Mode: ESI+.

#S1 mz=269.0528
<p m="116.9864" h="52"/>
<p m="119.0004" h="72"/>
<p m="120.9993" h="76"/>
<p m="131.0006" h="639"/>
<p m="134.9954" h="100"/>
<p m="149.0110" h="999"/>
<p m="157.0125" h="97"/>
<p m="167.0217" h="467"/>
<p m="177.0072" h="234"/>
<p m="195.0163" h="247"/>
Reads as metal adduct ion. (p = 0.70). tR 3.7 min.

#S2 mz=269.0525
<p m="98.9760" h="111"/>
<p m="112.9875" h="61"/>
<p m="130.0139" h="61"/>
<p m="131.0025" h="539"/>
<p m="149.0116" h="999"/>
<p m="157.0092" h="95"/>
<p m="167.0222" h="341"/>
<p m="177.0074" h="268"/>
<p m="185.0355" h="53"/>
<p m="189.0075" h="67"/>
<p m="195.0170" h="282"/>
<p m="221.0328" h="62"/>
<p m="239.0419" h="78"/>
Reads as metal adduct ion. (p = 0.70). tR 4.2 min.

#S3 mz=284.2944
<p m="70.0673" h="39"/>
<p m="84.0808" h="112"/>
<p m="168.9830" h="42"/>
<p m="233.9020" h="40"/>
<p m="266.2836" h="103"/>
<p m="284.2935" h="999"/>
Ion C18H38NO+, likely [M+H]+ of C18H37NO; structure open. (p = 0.72). tR 9.3 min.
Assigned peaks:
  284.2935 C18H38NO+ precursor
  266.2836 C18H36N+ (H2O lost)
  84.0808 C5H10N+

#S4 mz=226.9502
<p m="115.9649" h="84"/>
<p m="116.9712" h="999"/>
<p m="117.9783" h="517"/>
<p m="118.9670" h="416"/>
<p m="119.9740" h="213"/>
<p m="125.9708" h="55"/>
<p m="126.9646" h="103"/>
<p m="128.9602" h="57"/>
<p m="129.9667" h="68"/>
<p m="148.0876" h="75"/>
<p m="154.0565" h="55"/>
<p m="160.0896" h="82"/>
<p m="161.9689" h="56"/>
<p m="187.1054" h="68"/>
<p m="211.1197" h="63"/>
Reads as inorganic or metal-containing ion. (p = 0.80). tR 10.9 min.

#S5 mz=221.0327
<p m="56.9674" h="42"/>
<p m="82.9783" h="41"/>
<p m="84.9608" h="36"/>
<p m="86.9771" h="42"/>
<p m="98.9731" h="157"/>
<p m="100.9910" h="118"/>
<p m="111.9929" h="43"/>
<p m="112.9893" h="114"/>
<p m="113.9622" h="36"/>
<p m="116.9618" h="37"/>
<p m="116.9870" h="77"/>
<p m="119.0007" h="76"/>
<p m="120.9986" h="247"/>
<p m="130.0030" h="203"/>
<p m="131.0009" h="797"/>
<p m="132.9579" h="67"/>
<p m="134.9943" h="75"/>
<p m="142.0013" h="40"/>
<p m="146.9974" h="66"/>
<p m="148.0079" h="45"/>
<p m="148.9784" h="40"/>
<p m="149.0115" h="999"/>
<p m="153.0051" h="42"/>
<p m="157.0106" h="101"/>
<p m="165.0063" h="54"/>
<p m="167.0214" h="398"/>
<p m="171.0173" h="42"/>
Reads as calcium adduct ion (CaC6H13O6+). (p = 0.74). tR 12.3 min.

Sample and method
MS platform: maXis
Method: maXis Impact HD, C18, positive
Run type: blank
Repository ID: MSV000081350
